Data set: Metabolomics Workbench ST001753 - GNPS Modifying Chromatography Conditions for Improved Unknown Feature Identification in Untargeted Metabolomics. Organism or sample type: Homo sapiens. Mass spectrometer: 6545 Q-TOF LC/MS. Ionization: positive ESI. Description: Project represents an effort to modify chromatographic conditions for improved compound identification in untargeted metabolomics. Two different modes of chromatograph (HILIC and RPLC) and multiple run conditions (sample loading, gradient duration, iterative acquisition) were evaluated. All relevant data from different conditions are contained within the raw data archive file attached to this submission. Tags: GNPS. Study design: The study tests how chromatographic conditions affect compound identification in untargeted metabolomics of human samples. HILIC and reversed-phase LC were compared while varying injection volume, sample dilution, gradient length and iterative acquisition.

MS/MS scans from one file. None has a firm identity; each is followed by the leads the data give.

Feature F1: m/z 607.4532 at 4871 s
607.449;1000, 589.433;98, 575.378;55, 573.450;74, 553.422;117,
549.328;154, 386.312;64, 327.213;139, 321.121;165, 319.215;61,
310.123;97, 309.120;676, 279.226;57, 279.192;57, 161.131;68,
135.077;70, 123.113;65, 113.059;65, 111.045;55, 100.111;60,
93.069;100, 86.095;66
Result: Mass differences fit 3 H2O to 553.422. By mass alone: 111.045 C6H7O2+, 100.111 C6H14N+. No confident formula. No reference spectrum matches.

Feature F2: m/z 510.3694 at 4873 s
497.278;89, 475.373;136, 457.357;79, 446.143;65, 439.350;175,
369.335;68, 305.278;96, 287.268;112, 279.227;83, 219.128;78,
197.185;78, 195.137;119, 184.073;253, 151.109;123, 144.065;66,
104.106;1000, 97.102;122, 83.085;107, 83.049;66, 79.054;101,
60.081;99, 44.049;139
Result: By mass alone: 144.065 C6H10NO3+, 104.106 C5H14NO+, 97.102 C7H13+, 83.085 C6H11+, 79.054 C6H7+, 60.081 C3H10N+, 44.049 C2H6N+. No confident formula. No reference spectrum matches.

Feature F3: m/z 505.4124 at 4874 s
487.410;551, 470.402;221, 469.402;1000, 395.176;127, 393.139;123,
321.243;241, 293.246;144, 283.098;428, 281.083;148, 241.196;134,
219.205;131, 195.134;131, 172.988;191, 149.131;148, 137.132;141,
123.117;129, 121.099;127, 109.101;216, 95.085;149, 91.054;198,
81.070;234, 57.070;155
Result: By mass alone: 137.132 C10H17+, 123.117 C9H15+, 109.101 C8H13+, 95.085 C7H11+, 91.054 C7H7+, 81.070 C6H9+, 57.070 C4H9+. No confident formula. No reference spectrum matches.

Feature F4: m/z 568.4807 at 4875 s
568.476;301 = precursor, 532.442;63, 509.261;70, 316.199;67, 301.272;51 = C18H37O3+,
257.243;65, 189.148;96 = C10H21O3+, 184.071;186, 145.120;169, 117.089;51,
101.097;58 = C6H13O+, 100.112;1000, 97.101;62 = C7H13+, 93.069;69 = C7H9+, 89.060;294,
87.043;52 = C4H7O2+, 83.086;254 = C6H11+, 73.064;77 = C4H9O+, 71.087;72 = C5H11+, 57.071;138 = C4H9+,
46.064;50, 45.034;321 = C2H5O+
Result: Ion formula probably C30H66NO8+. Class: Organooxygen compounds.

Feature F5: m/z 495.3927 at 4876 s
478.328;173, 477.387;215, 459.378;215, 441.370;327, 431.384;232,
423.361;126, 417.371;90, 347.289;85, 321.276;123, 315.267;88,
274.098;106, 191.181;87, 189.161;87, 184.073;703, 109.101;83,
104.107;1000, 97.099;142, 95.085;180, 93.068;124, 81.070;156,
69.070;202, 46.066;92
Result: By mass alone: 109.101 C8H13+, 104.107 C5H14NO+, 95.085 C7H11+, 81.070 C6H9+, 69.070 C5H9+, 46.066 C2H8N+. No confident formula. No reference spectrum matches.

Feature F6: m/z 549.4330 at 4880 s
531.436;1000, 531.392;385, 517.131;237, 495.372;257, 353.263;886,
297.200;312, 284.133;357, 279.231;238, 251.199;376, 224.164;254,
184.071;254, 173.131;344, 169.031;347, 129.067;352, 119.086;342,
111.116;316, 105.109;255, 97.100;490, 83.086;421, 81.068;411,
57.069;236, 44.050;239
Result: By mass alone: 119.086 C9H11+, 111.116 C8H15+, 97.100 C7H13+, 83.086 C6H11+, 57.069 C4H9+, 44.050 C2H6N+. No confident formula. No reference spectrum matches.

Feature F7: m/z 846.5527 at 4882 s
846.550;770 = precursor, 829.524;31, 828.538;87 = C44H79NO11P+ (loss of H2O), 810.514;25, 792.511;37,
787.461;64, 726.521;26, 690.439;48, 663.476;32, 647.415;30,
646.404;180, 634.411;65, 576.386;36, 559.374;25, 527.286;30,
186.076;39, 185.072;26, 184.072;1000 = C5H15NO4P+, 104.109;36, 86.095;34,
73.076;29, 60.074;40
Result: Ion C44H81NO12P+, likely [M+H]+ of C44H80NO12P; structure open. Class: Glycerophospholipids.

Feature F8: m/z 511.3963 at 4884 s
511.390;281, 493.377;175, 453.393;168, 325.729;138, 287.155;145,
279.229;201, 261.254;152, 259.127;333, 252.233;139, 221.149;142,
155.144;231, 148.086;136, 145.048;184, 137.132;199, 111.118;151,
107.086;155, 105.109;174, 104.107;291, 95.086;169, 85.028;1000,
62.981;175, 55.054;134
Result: By mass alone: 137.132 C10H17+, 111.118 C8H15+, 107.086 C8H11+, 104.107 C5H14NO+, 95.086 C7H11+, 85.028 C4H5O2+, 55.054 C4H7+. No confident formula. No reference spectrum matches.

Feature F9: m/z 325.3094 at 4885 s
237.220;107 = C16H29O+ (loss of C5H12O), 163.148;226 = C12H19+ (loss of C9H22O2), 149.130;139, 139.114;154, 135.115;145,
129.090;83 = C7H13O2+ (loss of C14H28), 125.097;172, 121.100;169 = C9H13+, 111.116;130 = C8H15+, 109.102;299 = C8H13+,
99.068;110, 97.101;230 = C7H13+, 95.085;287 = C7H11+, 93.071;103 = C7H9+, 85.101;428 = C6H13+,
83.086;122 = C6H11+, 81.070;157 = C6H9+, 71.086;368 = C5H11+, 69.070;335 = C5H9+, 59.049;95 = C3H7O+,
57.070;1000 = C4H9+, 43.018;257 = C2H3O+
Result: Likely the lipid FA 21:1 (C21H40O2, [M+H]+).

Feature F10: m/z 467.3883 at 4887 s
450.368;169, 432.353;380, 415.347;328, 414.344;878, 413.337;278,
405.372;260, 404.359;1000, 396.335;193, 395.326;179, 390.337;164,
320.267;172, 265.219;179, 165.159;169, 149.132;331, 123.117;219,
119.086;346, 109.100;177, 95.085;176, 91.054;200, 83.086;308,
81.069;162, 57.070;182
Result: By mass alone: 123.117 C9H15+, 119.086 C9H11+, 95.085 C7H11+, 91.054 C7H7+, 83.086 C6H11+, 57.070 C4H9+. No confident formula. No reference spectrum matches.

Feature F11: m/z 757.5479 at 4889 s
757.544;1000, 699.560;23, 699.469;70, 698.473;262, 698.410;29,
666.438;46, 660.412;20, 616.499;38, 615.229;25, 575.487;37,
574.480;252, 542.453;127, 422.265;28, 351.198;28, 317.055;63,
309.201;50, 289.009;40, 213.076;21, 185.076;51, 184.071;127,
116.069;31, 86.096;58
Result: Mass differences fit C3H9N to 698.473. By mass alone: 86.096 C5H12N+. No confident formula. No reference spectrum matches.

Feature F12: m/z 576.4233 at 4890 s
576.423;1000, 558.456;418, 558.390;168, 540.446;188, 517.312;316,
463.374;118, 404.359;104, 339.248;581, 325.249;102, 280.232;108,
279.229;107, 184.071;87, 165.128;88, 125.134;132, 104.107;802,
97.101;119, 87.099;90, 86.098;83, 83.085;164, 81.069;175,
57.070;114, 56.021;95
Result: Mass differences fit HCl to 540.446. By mass alone: 165.128 C11H17O+, 104.107 C5H14NO+, 97.101 C7H13+, 83.085 C6H11+, 57.070 C4H9+. No confident formula. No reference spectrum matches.

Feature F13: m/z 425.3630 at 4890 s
389.338;1000 = C26H45O2+ (loss of 2 H2O), 371.321;82, 361.344;174 = C25H45O+ (loss of CH2O2 + H2O), 277.252;103 = C19H33O+ (loss of C7H16O3), 259.236;85,
179.107;114 = C11H15O2+, 167.140;122, 165.128;100 = C11H17O+, 163.147;123 = C12H19+, 161.133;199 = C12H17+,
147.116;167 = C11H15+, 137.130;86, 135.116;106 = C10H15+, 123.116;160 = C9H15+, 111.116;125 = C8H15+,
109.099;94, 97.100;113 = C7H13+, 83.086;286 = C6H11+, 71.086;218 = C5H11+, 69.070;220 = C5H9+,
57.069;178 = C4H9+, 55.054;130 = C4H7+
Result: Ion formula probably C26H49O4+.

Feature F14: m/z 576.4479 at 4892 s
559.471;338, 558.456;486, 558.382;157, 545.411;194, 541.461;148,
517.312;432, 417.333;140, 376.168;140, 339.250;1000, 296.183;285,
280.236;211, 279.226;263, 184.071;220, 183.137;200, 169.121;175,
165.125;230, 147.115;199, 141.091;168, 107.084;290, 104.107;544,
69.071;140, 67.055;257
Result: By mass alone: 104.107 C5H14NO+, 67.055 C5H7+. No confident formula. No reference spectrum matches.

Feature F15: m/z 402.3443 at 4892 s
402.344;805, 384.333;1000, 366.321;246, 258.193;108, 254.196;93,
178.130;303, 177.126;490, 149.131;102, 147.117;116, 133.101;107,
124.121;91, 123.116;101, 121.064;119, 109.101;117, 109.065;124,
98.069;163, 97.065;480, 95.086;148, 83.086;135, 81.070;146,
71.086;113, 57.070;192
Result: Mass differences fit H2O to 384.333, 2 H2O to 366.321. By mass alone: 147.117 C11H15+, 133.101 C10H13+, 109.101 C8H13+, 109.065 C7H9O+, 95.086 C7H11+, 83.086 C6H11+, 81.070 C6H9+, 71.086 C5H11+, 57.070 C4H9+. No confident formula. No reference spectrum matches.

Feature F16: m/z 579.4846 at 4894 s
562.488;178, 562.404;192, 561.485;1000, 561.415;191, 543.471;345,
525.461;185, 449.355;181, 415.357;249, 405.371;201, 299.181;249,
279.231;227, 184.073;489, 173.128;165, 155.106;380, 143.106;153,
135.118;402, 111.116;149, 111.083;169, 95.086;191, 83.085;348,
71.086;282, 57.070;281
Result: By mass alone: 111.116 C8H15+, 95.086 C7H11+, 83.085 C6H11+, 71.086 C5H11+, 57.070 C4H9+. No confident formula. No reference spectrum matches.

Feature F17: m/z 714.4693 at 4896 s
714.471;1000 = precursor, 697.503;33, 656.351;23, 655.381;221, 650.378;35,
579.394;25, 574.486;28, 532.358;21, 531.396;26, 528.368;20,
481.799;37, 446.761;37, 402.336;35 = C26H44NO2+, 375.164;27, 337.266;55,
227.120;34, 185.076;48, 184.072;872 = C5H15NO4P+, 157.120;26, 121.101;41 = C9H13+,
86.097;66 = C5H12N+, 73.064;63 = C4H9O+
Result: Ion formula probably C38H69NO9P+. Class: Glycerophospholipids.

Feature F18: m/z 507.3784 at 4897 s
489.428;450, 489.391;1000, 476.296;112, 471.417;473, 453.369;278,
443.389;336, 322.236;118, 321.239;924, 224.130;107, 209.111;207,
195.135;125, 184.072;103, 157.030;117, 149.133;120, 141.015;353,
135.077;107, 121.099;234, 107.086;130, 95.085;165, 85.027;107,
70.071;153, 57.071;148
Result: By mass alone: 149.133 C11H17+, 107.086 C8H11+, 95.085 C7H11+, 57.071 C4H9+. No confident formula. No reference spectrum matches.

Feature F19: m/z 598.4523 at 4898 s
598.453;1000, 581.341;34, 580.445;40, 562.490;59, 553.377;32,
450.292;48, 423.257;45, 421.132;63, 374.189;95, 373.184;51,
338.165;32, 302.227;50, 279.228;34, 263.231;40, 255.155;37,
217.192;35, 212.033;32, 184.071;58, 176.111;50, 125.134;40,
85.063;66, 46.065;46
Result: By mass alone: 46.065 C2H8N+. No confident formula. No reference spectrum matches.

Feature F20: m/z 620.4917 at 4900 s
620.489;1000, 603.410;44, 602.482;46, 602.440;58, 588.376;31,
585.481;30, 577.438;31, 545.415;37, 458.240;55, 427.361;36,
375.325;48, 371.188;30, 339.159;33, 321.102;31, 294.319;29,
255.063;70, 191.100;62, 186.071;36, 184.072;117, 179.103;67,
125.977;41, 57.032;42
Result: Mass differences fit H2O to 602.482. By mass alone: 57.032 C3H5O+. No confident formula. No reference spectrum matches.

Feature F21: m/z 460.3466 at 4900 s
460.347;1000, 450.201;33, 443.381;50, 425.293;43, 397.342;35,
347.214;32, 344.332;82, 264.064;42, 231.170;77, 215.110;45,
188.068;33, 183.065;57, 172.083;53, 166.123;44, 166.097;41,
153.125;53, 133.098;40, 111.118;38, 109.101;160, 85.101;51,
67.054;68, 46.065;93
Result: By mass alone: 111.118 C8H15+, 109.101 C8H13+, 85.101 C6H13+, 67.054 C5H7+, 46.065 C2H8N+. No confident formula. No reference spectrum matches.

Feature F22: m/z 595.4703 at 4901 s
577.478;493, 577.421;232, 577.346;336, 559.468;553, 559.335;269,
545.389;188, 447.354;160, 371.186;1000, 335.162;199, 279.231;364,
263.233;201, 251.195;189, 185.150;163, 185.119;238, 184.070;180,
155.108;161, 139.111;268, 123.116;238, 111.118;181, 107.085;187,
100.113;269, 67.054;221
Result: By mass alone: 107.085 C8H11+, 67.054 C5H7+. No confident formula. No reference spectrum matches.
